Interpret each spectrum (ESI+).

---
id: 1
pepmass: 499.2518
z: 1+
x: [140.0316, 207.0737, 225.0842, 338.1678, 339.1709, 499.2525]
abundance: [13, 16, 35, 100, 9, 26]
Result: Ion formula probably C24H36N4NaO6+. Retention 4.3 min.
Peak formulas, by exact mass: 140.0316: C4H7NNaO3+ | 207.0737: C8H12N2NaO3+ | 225.0842: C8H14N2NaO4+ | 338.1678: C14H25N3NaO5+ | 499.2525: precursor

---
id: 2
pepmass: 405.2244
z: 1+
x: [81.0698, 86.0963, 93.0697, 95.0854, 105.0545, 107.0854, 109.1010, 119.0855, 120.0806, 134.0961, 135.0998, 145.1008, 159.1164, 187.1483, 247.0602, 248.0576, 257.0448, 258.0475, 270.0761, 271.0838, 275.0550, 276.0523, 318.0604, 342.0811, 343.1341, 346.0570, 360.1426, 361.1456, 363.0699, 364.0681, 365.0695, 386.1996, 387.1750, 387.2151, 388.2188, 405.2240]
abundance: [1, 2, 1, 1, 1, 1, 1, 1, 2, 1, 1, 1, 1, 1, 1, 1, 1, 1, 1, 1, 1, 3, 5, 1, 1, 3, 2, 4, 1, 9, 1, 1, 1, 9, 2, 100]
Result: Neutral losses: H2O to 387.2151. Small ions: 159.1164 C12H15+, 145.1008 C11H13+, 134.0961 C9H12N+, 120.0806 C8H10N+, 119.0855 C9H11+, 109.1010 C8H13+, 107.0854 C8H11+, 105.0545 C4H9O3+, 95.0854 C7H11+, 93.0697 C7H9+, 86.0963 C5H12N+, 81.0698 C6H9+. Formula: undetermined. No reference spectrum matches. Retention 4.3 min.

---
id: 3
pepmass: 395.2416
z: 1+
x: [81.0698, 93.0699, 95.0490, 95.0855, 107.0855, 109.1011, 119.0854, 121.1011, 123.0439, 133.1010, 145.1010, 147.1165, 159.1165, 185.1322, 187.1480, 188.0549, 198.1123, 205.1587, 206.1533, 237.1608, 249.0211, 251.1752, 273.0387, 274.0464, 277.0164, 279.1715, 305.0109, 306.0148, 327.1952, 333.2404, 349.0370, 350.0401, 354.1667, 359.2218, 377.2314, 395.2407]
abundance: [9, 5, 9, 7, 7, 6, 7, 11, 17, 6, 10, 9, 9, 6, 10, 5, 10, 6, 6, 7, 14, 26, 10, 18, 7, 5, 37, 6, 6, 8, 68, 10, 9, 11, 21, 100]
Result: Ion formula C22H35O6+; adduct and structure open. This scan alone may not settle the call. Retention 4.3 min.

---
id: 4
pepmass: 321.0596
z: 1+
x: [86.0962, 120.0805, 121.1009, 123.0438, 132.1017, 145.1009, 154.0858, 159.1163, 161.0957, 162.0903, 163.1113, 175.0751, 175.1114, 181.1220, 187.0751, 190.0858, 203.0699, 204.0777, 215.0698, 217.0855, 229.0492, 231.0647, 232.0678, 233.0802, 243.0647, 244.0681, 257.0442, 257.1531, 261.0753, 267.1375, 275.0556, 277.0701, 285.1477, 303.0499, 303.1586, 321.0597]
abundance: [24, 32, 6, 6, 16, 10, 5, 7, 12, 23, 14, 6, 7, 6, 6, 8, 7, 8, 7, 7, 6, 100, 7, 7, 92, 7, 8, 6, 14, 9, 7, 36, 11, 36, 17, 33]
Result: Neutral losses: H2O to 303.0499, CO2 to 277.0701. Small ions: 123.0438 C7H7O2+, 120.0805 C8H10N+, 86.0962 C5H12N+. Formula: undetermined. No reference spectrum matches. Retention 4.3 min.

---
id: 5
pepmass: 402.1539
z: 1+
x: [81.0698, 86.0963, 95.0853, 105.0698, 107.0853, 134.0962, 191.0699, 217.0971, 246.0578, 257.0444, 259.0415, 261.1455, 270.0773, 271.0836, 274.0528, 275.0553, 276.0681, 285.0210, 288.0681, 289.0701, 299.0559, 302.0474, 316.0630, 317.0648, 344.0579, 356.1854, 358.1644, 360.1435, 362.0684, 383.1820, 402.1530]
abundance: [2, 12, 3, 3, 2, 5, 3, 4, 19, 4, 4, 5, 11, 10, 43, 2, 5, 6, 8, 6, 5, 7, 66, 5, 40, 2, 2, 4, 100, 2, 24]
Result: Ion formula probably C21H24NO7+. This scan alone may not settle the call. Much of the strong signal is not assigned to this ion. Retention 4.3 min.

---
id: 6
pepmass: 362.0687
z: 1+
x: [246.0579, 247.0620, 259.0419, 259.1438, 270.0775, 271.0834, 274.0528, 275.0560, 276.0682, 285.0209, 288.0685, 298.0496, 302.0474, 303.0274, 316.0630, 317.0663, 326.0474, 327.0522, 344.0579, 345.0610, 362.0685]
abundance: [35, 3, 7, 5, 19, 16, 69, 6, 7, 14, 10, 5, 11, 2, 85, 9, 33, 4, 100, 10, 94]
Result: Reads as iron adduct ion (FeC16H20NO5+). Retention 4.4 min.

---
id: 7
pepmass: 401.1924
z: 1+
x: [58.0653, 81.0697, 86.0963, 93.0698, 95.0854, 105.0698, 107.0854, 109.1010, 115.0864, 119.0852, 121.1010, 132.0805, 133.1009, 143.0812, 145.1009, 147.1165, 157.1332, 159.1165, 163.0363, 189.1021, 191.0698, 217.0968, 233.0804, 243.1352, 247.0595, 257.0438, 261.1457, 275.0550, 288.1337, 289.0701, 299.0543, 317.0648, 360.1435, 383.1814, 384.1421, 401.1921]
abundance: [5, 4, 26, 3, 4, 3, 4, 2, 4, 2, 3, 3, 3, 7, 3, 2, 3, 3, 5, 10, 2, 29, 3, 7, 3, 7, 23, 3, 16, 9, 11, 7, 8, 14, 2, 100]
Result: Neutral losses: H2O to 383.1814. Formula candidates: C19H25N6O4+ (score 0.55, explains 73%). The first would be C19H24N6O4 as [M+H]+. Under C19H25N6O4+: fragments: 383.1814 C19H23N6O3+, 288.1337 C15H18N3O3+, 261.1457 C12H17N6O+, 243.1352 C12H15N6+, 233.0804 C13H13O4+, 217.0968 C12H13N2O2+, 191.0698 C11H11O3+, 189.1021 C11H13N2O+, 159.1165 C12H15+, 157.1332 C8H17N2O+, 147.1165 C11H15+, 145.1009 C11H13+, 143.0812 C6H11N2O2+, 133.1009 C10H13+, 132.0805 C9H10N+, 121.1010 C9H13+, 119.0852 C9H11+, 115.0864 C5H11N2O+, 109.1010 C8H13+, 107.0854 C8H11+, 105.0698 C8H9+, 95.0854 C7H11+, 93.0698 C7H9+, 86.0963 C5H12N+, 81.0697 C6H9+, 58.0653 C3H8N+. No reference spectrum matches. Retention 4.3 min.

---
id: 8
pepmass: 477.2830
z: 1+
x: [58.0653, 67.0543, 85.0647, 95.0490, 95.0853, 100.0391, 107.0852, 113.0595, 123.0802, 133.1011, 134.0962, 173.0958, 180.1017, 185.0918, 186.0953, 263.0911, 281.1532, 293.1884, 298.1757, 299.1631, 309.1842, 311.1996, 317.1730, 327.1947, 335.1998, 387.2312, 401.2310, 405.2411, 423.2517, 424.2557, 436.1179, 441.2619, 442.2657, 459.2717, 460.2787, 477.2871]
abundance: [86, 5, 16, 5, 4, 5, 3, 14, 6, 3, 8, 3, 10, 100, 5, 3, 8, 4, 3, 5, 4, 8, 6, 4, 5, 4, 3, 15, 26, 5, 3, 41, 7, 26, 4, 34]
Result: Ion formula C27H41O7+; adduct and structure open. This scan alone may not settle the call. Much of the strong signal is not assigned to this ion. Retention 4.4 min.

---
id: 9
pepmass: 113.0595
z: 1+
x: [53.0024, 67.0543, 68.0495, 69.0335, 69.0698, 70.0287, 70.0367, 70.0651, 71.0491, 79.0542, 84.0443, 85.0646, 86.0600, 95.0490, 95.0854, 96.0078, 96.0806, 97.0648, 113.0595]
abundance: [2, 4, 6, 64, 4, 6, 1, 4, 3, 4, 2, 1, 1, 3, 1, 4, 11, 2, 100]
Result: [M+H-H2O]+ of C6H10O3; best candidate, uncertain: (Hydroxyethyl)methacrylate, C=C(C)C(=O)OCCO. Retention 4.4 min.
Peak formulas, by exact mass: 67.0543: C5H7+ (loss of CH2O2) | 69.0335: C4H5O+ (loss of C2H4O) | 69.0698: C5H9+ (loss of CO2) | 71.0491: C4H7O+ (loss of C2H2O) | 95.0490: C6H7O+ (loss of H2O) | 113.0595: precursor
Possible structures for C6H10O3 [M+H-H2O]+ (probability): (Hydroxyethyl)methacrylate, C=C(C)C(=O)OCCO 67% | not listed 33%

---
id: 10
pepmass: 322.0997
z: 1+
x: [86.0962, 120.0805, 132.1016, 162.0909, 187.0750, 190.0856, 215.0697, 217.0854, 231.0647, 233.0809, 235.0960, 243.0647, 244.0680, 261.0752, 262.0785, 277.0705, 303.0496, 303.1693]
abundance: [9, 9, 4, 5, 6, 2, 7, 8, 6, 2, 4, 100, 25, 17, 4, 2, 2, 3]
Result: Ion C16H17O7+, likely [M+H]+ of C16H16O7; structure open. The selected precursor is its M+1 isotope peak. Retention 4.2 min.

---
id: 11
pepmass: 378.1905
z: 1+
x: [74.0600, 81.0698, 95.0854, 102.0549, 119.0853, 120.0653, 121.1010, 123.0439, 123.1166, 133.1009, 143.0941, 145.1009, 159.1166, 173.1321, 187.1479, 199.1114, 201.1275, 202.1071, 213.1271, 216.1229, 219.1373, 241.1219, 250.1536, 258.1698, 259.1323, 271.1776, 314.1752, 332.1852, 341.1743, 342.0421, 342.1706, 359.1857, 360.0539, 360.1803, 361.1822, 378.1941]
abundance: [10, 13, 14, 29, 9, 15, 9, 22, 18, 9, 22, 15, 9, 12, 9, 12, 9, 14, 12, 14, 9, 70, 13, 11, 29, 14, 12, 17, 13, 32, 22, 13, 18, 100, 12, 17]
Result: Ion C20H28NO6+, likely [M+H]+ of C20H27NO6; structure open. Retention 4.3 min.
Peak formulas, by exact mass: 74.0600: C3H8NO+ | 81.0698: C6H9+ | 95.0854: C7H11+ | 102.0549: C4H8NO2+ | 119.0853: C9H11+ | 120.0653: C4H10NO3+ | 121.1010: C9H13+ | 123.0439: C7H7O2+ | 123.1166: C9H15+ | 133.1009: C10H13+ | 145.1009: C11H13+ | 159.1166: C12H15+ | 173.1321: C13H17+ | 187.1479: C14H19+ | 199.1114: C14H15O+ | 201.1275: C14H17O+ | 202.1071: C9H16NO4+ | 213.1271: C15H17O+ | 216.1229: C10H18NO4+ | 219.1373: C14H19O2+ | 241.1219: C16H17O2+ | 258.1698: C13H24NO4+ | 259.1323: C16H19O3+ | 314.1752: C19H24NO3+ (loss of CH2O2 + H2O) | 332.1852: C19H26NO4+ (loss of CH2O2) | 342.1706: C20H24NO4+ (loss of 2 H2O) | 360.1803: C20H26NO5+ (loss of H2O) | 378.1941: precursor

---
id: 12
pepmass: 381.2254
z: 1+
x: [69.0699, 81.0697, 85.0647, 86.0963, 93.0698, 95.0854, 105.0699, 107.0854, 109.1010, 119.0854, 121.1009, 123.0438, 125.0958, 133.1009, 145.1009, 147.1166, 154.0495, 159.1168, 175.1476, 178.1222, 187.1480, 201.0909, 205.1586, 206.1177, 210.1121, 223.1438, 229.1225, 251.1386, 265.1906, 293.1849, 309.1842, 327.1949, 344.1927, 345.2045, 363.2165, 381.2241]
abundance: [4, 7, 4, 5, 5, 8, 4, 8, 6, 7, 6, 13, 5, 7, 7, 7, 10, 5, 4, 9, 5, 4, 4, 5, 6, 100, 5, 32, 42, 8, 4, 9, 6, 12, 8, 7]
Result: Ion formula C21H33O6+; adduct and structure open. This scan alone may not settle the call. Much of the strong signal is not assigned to this ion. Retention 4.3 min.

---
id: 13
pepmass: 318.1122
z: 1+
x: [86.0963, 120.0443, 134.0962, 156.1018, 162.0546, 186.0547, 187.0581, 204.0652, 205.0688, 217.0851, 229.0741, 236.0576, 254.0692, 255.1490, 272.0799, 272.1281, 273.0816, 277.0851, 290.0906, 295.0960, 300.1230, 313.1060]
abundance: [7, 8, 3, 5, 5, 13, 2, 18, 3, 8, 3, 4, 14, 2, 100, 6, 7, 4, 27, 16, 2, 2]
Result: Likely metal adduct ion. Retention 4.2 min.

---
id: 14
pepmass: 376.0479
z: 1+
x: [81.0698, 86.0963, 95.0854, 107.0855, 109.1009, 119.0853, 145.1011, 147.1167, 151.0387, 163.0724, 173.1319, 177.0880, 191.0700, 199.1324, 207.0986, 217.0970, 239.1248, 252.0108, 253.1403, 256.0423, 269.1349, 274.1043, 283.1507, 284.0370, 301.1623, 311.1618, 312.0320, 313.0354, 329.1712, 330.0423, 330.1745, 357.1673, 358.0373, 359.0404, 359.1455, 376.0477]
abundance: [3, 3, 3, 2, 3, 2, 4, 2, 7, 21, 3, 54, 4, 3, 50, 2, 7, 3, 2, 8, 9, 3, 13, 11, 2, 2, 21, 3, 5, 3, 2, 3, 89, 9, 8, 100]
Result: Neutral losses: H2O to 358.0373, CH2O2 + H2O to 312.0320. Formula candidates: C12H19NNaO7S2+ (score 0.16, explains 70%). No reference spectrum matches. Retention 4.3 min.

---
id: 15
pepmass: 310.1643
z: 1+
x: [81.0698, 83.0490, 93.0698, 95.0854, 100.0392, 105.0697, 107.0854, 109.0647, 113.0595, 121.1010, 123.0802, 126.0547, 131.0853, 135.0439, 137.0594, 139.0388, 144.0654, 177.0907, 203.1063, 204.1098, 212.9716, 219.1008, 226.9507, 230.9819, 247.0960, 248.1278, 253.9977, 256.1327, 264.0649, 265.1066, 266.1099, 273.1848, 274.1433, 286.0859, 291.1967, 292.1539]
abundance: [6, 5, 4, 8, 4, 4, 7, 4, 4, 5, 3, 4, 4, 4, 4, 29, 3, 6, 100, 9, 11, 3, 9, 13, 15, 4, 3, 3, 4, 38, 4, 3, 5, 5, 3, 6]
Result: Ion C16H24NO5+, likely [M+NH4]+ of C16H20O5; structure open. Retention 4.3 min.
Peak formulas, by exact mass: 81.0698: C6H9+ | 83.0490: C5H7O+ | 93.0698: C7H9+ | 95.0854: C7H11+ | 107.0854: C8H11+ | 121.1010: C9H13+ | 131.0853: C10H11+ | 137.0594: C8H9O2+ | 139.0388: C7H7O3+ | 177.0907: C11H13O2+ | 203.1063: C13H15O2+ | 247.0960: C14H15O4+ (loss of C2H9NO) | 248.1278: C14H18NO3+ (loss of C2H6O2) | 265.1066: C14H17O5+ (loss of C2H7N) | 274.1433: C16H20NO3+ (loss of 2 H2O) | 292.1539: C16H22NO4+ (loss of H2O)

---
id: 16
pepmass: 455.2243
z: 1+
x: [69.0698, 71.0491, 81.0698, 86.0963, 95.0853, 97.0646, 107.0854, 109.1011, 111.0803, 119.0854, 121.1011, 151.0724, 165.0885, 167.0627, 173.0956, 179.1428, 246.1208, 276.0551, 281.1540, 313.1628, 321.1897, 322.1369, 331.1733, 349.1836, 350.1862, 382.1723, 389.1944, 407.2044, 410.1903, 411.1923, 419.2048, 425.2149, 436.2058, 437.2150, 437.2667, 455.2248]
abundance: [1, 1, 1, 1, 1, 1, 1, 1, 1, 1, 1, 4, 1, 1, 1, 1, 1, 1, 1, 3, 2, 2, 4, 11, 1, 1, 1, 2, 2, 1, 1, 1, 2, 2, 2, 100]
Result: Neutral losses: H2O to 437.2150. Small ions: 121.1011 C9H13+, 119.0854 C9H11+, 111.0803 C7H11O+, 109.1011 C8H13+, 107.0854 C8H11+, 97.0646 C6H9O+, 95.0853 C7H11+, 86.0963 C5H12N+, 81.0698 C6H9+, 71.0491 C4H7O+, 69.0698 C5H9+. Formula: undetermined. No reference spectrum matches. Retention 4.3 min.

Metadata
Organism or sample type: Alternaria
Acquired on: Q Exactive
This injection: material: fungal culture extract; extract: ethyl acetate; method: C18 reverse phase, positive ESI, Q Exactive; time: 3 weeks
Data set: Chemical and Genetic Fungal Diversity
